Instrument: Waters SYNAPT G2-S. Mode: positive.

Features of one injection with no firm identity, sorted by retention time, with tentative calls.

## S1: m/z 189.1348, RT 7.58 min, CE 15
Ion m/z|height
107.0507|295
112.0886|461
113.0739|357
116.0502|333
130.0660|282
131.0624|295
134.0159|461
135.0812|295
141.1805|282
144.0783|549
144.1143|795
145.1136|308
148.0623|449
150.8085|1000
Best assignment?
Neutral losses: CH3NO to 144.1143, C2H7N to 144.0783. No formula scored well. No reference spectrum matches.

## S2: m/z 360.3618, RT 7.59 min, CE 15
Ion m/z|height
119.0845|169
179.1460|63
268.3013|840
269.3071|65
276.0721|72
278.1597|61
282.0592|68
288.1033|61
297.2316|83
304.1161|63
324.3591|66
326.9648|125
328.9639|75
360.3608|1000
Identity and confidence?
Best ion formula, uncertain: C25H46N+.

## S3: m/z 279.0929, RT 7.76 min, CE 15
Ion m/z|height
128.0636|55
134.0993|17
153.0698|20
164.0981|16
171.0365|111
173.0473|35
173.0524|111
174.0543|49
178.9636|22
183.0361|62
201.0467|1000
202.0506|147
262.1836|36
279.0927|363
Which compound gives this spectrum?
Tentatively Triphenylphosphine oxide, O=P(c1ccccc1)(c1ccccc1)c1ccccc1 (C18H15OP, [M+H]+). Class: Benzene and substituted derivatives. This scan alone may not settle the call.
Peaks:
  m/z 201.0467 C12H10OP+ (loss of C6H6)
  m/z 279.0927 precursor
Chance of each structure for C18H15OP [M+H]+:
  Triphenylphosphine oxide, O=P(c1ccccc1)(c1ccccc1)c1ccccc1 52%
  none of these 48%

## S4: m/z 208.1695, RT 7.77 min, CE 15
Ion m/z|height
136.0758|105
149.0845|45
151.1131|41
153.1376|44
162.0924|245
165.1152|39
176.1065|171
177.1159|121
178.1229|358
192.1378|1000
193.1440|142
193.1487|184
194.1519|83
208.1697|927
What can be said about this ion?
Best ion formula, uncertain: C13H22NO+. This scan alone may not settle the call.
Peaks:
  m/z 136.0758 C8H10NO+ (loss of C5H12)
  m/z 178.1229 C11H16NO+ (loss of C2H6)
  m/z 192.1378 C12H18NO+ (loss of CH4)
  m/z 208.1697 precursor

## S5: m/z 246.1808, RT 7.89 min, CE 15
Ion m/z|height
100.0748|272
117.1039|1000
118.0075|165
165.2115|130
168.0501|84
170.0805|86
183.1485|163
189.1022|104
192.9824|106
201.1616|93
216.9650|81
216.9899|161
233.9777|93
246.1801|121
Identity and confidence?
Best ion formula, uncertain: C11H24N3O3+. This ion alone may not settle the call. Some main peaks are unassigned, so the spectrum may be mixed.

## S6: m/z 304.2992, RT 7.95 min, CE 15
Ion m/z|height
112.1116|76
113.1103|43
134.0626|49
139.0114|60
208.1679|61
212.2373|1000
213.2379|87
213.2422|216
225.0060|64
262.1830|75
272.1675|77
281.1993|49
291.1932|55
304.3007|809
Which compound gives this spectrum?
[M]+ of C21H38N; a weak lead is Benzododecinium, CCCCCCCCCCCC[N+](C)(C)Cc1ccccc1 or something close to it. Class: Benzene and substituted derivatives.
Peaks:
  m/z 112.1116 C7H14N+
  m/z 212.2373 C14H30N+ (loss of C7H8)
  m/z 304.3007 precursor
Chance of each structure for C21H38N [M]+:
  Benzododecinium, CCCCCCCCCCCC[N+](C)(C)Cc1ccccc1 34%
  none of these 66%

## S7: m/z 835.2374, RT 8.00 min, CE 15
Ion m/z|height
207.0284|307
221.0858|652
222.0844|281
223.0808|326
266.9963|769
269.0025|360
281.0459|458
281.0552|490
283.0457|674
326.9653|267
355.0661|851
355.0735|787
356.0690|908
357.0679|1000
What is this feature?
Likely siloxane background ion. The spectrum may be mixed.

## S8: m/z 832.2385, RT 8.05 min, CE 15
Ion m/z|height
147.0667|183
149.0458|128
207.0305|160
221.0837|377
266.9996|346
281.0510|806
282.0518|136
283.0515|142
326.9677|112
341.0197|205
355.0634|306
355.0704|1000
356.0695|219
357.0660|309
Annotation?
Small ions: 149.0458 C6H5N4O+, 147.0667 C7H7N4+. No formula scored well. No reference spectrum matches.

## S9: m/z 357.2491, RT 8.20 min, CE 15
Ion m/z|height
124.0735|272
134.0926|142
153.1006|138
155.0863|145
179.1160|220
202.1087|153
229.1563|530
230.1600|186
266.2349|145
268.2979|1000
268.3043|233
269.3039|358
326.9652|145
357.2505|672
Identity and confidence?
No formula scored well. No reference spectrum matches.

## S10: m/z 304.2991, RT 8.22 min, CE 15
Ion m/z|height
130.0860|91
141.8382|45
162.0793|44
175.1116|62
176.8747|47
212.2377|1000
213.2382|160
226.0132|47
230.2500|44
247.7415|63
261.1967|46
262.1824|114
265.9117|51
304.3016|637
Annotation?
[M]+ of C21H38N; a weak lead is Benzododecinium, CCCCCCCCCCCC[N+](C)(C)Cc1ccccc1 or something close to it. Class: Benzene and substituted derivatives.
Peaks:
  m/z 212.2377 C14H30N+ (loss of C7H8)
  m/z 304.3016 precursor
Chance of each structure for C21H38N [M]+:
  Benzododecinium, CCCCCCCCCCCC[N+](C)(C)Cc1ccccc1 25%
  none of these 75%

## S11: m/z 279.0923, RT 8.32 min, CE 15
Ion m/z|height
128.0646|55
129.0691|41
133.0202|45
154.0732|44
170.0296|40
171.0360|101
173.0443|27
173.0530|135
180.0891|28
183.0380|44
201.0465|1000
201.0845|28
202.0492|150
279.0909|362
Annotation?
Tentatively Triphenylphosphine oxide, O=P(c1ccccc1)(c1ccccc1)c1ccccc1 (C18H15OP, [M+H]+). Class: Benzene and substituted derivatives. This scan alone may not settle the call.
Peaks:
  m/z 201.0465 C12H10OP+ (loss of C6H6)
  m/z 279.0909 precursor
Chance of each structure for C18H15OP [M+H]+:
  Triphenylphosphine oxide, O=P(c1ccccc1)(c1ccccc1)c1ccccc1 54%
  5-phenyl-8,9-dihydrobenzo[b]phosphindole 5-oxide, O=P1(c2ccccc2)C2=C(CCC=C2)c2ccccc21 6%
  2-diphenylphosphanylphenol, Oc1ccccc1P(c1ccccc1)c1ccccc1 5%
  none of these 35%

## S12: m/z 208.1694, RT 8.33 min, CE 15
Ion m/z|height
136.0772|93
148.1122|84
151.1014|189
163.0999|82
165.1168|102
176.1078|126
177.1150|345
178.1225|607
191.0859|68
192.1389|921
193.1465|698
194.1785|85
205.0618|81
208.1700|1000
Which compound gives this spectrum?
Best ion formula, uncertain: C13H22NO+.
Peaks:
  m/z 148.1122 C10H14N+ (loss of C3H8O)
  m/z 178.1225 C11H16NO+ (loss of C2H6)
  m/z 192.1389 C12H18NO+ (loss of CH4)
  m/z 193.1465 C12H19NO+•
  m/z 208.1700 precursor
Chance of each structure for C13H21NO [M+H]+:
  CC(C)(C)c1ccc(O)c(C(C)(C)C)n1 (in silico) 13%
  none of these 87%

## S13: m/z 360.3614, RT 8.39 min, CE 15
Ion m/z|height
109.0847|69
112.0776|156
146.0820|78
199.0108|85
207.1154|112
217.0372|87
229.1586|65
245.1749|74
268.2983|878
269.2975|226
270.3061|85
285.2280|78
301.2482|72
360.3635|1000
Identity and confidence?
Composition C25H46N+; not identified further. This scan alone may not settle the call.

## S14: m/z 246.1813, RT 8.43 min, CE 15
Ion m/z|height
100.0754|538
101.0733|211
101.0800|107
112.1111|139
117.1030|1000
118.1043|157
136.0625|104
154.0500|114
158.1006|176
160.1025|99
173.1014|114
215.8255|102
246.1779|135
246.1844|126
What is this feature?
Small ions: 100.0754 C5H10NO+. No formula scored well. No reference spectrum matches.

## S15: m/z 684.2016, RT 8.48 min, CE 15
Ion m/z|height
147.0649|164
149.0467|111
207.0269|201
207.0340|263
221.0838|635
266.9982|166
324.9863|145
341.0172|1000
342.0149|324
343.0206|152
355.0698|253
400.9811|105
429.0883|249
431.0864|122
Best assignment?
Likely siloxane background ion.
